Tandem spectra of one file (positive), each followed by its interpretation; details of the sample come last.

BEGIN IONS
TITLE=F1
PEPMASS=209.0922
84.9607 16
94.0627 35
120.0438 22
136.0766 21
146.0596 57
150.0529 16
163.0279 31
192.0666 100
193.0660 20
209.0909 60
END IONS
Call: Ion formula C10H13N2O3+; adduct and structure open. Retention time: 1.0 min.

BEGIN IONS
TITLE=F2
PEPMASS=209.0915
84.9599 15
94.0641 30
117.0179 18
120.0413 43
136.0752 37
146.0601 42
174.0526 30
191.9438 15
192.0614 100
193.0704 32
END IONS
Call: Ion formula C10H13N2O3+; adduct and structure open. A better scan would help confirm this. Retention time: 1.0 min.

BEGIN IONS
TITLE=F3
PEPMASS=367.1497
132.0829 15
144.0805 19 C10H10N+
146.0562 20
156.0781 13
188.0700 25 C11H10NO2+ (loss of C6H13NO5)
189.0734 12
229.0971 22 C13H13N2O2+ (loss of C4H10O5)
276.1205 19
349.1380 100 C17H21N2O6+ (loss of H2O)
350.1420 16
END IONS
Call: Tentative composition C17H23N2O7+. A better scan would help confirm this. (p = 0.77). Retention time: 1.3 min.

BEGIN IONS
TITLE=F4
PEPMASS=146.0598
78.9796 1
99.0439 2
102.9715 2
104.0063 1
117.0610 1
118.0653 32 C8H8N+ (loss of CO)
119.0686 3
130.0795 2
144.0756 3
146.0601 100 C9H8NO+ precursor
END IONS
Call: Ion formula C9H8NO+; adduct and structure open. A better scan would help confirm this. (p = 0.98). Retention time: 1.4 min.

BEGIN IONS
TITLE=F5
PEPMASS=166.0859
95.0492 2
120.0802 100 C8H10N+ phenylalanine immonium
121.0845 5
123.0433 22 C7H7O2+ (loss of C2H5N)
124.0463 4
131.0480 6 C9H7O+ (loss of H2O + NH3)
147.0455 7
149.0595 3
166.0862 50 C9H12NO2+ precursor
END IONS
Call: [M+H]+ of C9H11NO2, probably Phenylalanine, NC(Cc1ccccc1)C(=O)O. Class: Carboxylic acids and derivatives. (p = 0.90). Retention time: 0.5 min.
Possible structures for C9H11NO2 [M+H]+ (probability): Phenylalanine, NC(Cc1ccccc1)C(=O)O (0.90); none of these (0.10)

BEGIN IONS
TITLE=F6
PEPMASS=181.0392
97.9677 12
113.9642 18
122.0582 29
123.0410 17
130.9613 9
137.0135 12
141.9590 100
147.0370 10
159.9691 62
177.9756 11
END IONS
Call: Likely inorganic or metal-containing ion. A better scan would help confirm this. (p = 0.75). Retention time: 0.8 min.

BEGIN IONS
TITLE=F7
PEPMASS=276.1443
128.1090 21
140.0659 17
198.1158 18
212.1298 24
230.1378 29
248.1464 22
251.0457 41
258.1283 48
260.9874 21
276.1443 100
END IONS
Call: Tentative composition C12H22NO6+. Much of the strong signal is not assigned to this ion. Retention time: 0.6 min.

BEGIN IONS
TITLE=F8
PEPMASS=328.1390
120.0798 16 C8H10N+
132.0809 23 C9H10N+ (loss of C6H12O7)
152.0707 15 C8H10NO2+ (loss of C7H12O5)
166.0831 10
264.0905 8
264.1232 16
264.9902 8
310.1277 100 C15H20NO6+ (loss of H2O)
311.1289 14
328.1417 8 C15H22NO7+ precursor
END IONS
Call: Tentative composition C15H22NO7+. (p = 0.87). Retention time: 1.2 min.

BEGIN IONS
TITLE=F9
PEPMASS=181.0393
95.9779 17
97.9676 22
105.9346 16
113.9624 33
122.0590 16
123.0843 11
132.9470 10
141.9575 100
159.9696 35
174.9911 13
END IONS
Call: Likely inorganic or metal-containing ion. (p = 0.65). Retention time: 0.9 min.

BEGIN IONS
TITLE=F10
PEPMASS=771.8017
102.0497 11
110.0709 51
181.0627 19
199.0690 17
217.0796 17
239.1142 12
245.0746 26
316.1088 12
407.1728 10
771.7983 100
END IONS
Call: Fragments with one fitting formula: 110.0709 C5H8N3+. Retention time: 1.3 min.

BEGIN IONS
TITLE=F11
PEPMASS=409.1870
118.0645 5 C8H8N+
144.0814 2
146.0591 17 C9H8NO+
159.0917 2
170.0572 6
188.0705 100 C11H10NO2+
189.0719 14
205.0976 84
206.1015 6
207.1031 3
END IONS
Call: Ion formula C22H25N4O4+; adduct and structure open. A better scan would help confirm this. (p = 0.95). Retention time: 1.4 min.

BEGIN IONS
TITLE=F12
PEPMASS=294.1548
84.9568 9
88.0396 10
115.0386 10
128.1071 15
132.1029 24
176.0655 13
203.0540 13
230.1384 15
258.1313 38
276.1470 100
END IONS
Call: Ion C12H24NO7+, likely [M+H]+ of C12H23NO7; structure open. Retention time: 0.4 min.

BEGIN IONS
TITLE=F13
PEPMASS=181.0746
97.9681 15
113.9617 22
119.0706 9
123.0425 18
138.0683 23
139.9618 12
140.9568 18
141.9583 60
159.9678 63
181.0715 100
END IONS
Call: Likely inorganic or metal-containing ion. A better scan would help confirm this. (p = 0.60). Retention time: 1.3 min.

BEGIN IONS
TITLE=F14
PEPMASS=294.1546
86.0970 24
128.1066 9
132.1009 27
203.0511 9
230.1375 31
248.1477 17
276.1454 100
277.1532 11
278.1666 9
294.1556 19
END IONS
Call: Ion C12H24NO7+, likely [M+H]+ of C12H23NO7; structure open. Retention time: 0.5 min.

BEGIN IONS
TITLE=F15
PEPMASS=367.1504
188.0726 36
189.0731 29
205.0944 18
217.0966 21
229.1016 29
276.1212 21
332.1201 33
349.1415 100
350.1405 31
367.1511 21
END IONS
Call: Tentative composition C17H23N2O7+. A better scan would help confirm this. Retention time: 1.3 min.

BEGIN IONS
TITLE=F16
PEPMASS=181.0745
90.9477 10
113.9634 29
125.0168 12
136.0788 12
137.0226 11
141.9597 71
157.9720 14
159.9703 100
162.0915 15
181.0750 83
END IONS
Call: Likely inorganic or metal-containing ion. A better scan would help confirm this. (p = 0.76). Retention time: 1.3 min.

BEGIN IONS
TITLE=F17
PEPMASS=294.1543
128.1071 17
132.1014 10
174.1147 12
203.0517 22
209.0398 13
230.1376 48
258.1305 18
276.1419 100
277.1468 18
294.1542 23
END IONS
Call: Ion formula C12H24NO7+; adduct and structure open. Retention time: 0.5 min.

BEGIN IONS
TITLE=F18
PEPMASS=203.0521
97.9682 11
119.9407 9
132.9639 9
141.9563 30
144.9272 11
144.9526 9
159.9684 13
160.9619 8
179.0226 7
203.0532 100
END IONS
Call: Tentative composition C6H12NaO6+. A better scan would help confirm this. Retention time: 0.5 min.

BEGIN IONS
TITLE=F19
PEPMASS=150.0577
84.9608 6
85.0463 12
87.0265 6 C4H7S+ (loss of CH5NO2)
88.0278 6
102.0535 13
104.0530 67 C4H10NS+ (loss of CH2O2)
121.0075 6
130.9524 6
133.0315 77 C5H9O2S+ (loss of NH3)
150.0587 100 C5H12NO2S+ precursor
END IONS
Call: [M+H]+ of C5H11NO2S, probably Methionine, CSCCC(N)C(=O)O. Class: Carboxylic acids and derivatives. A better scan would help confirm this. (p = 0.74). Retention time: 0.4 min.
Possible structures for C5H11NO2S [M+H]+ (probability): Methionine, CSCCC(N)C(=O)O (0.74); none of these (0.26)

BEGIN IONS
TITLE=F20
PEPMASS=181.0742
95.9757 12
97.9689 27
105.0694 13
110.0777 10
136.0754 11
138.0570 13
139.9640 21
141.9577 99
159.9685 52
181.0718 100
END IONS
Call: Likely inorganic or metal-containing ion. A better scan would help confirm this. (p = 0.78). Retention time: 1.2 min.

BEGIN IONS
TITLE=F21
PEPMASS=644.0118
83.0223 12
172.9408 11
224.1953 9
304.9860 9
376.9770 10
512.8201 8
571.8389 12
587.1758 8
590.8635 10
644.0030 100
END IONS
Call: Likely inorganic or metal-containing ion. (p = 0.65). Retention time: 0.7 min.

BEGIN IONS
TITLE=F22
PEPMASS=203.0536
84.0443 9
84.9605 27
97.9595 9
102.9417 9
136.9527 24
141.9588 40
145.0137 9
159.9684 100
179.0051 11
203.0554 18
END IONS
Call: Tentative composition C7H8N4NaO2+. This ion alone may not settle the call. Much of the strong signal is not assigned to this ion. Retention time: 1.0 min.

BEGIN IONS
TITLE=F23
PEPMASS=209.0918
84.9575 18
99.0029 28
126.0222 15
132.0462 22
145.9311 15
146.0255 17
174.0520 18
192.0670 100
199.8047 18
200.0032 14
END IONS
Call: Ion C10H13N2O3+, likely [M+H]+ of C10H12N2O3; structure open. Much of the strong signal is not assigned to this ion. Retention time: 0.7 min.

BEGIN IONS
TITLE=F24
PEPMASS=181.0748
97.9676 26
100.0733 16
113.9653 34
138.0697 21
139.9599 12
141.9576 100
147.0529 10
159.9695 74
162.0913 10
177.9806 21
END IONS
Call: Likely inorganic or metal-containing ion. (p = 0.80). Retention time: 1.2 min.

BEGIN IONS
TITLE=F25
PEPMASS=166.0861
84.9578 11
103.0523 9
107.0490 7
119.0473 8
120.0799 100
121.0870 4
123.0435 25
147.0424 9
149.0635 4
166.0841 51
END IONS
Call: Mass differences fit CH2O2 to 120.0799. Ranked ion formulas (unconfirmed): C9H12NO2+ (38% of fragment height). If right, neutral C9H11NO2, [M+H]+. Assuming C9H12NO2+: assigned ions: 123.0435 C7H7O2+, 120.0799 C8H10N+, 107.0490 C7H7O+. Retention time: 0.5 min.

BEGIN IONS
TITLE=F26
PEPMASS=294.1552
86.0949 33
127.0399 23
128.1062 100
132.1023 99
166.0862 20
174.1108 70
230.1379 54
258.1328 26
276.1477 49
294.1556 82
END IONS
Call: Mass differences fit 2 H2O to 258.1328, CH2O2 + H2O to 230.1379, C6H10O5 to 132.1023. Fragments with one fitting formula: 128.1062 C7H14NO+. Retention time: 1.1 min.

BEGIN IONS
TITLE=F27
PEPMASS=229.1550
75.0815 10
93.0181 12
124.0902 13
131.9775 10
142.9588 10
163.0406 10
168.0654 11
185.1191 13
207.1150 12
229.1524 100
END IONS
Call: Tentative composition C11H21N2O3+. A better scan would help confirm this. Retention time: 0.8 min.

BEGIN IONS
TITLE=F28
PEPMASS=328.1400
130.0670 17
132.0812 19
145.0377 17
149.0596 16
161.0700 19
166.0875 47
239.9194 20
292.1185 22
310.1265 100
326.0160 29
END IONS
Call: Ion formula C15H22NO7+; adduct and structure open. A better scan would help confirm this. Retention time: 1.1 min.

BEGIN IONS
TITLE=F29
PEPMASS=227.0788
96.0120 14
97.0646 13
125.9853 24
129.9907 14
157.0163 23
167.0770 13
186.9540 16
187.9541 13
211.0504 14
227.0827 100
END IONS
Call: Fragments with one fitting formula: 97.0646 C6H9O+. Retention time: 1.3 min.

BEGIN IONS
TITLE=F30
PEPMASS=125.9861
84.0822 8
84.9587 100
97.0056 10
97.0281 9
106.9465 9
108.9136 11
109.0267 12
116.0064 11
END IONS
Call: Likely inorganic or metal-containing ion. (p = 0.80). Retention time: 0.7 min.

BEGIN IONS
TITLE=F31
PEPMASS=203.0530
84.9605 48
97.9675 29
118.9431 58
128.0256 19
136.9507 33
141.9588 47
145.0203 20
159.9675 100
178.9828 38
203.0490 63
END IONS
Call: Unassigned. Retention time: 0.8 min.

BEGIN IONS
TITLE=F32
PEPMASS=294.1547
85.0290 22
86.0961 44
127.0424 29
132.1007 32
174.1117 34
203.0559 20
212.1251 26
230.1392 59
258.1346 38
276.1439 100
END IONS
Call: Ion formula C12H24NO7+; adduct and structure open. Retention time: 0.5 min.

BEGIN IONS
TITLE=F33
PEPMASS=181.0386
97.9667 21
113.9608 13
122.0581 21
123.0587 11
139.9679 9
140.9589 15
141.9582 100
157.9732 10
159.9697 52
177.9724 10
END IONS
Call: Likely inorganic or metal-containing ion. (p = 0.65). Retention time: 0.9 min.

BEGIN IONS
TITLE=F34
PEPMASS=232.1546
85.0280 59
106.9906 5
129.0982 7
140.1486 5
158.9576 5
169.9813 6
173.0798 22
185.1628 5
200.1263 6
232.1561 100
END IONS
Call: Mass differences fit C3H9N to 173.0798. Fragments with one fitting formula: 85.0280 C4H5O2+. Ranked ion formulas (unconfirmed): C11H22NO4+ (27% of fragment height). Retention time: 1.3 min.

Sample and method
Organism or sample type: Homo sapiens
Mass spectrometer: maXis 4G
Preparation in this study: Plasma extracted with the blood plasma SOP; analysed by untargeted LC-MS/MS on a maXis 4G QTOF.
Clinical group: healthy
Material: blood plasma
Project: Nobel twin study blood plasma
Keywords: blood, serum, twins, NAFLD, Cirrhosis
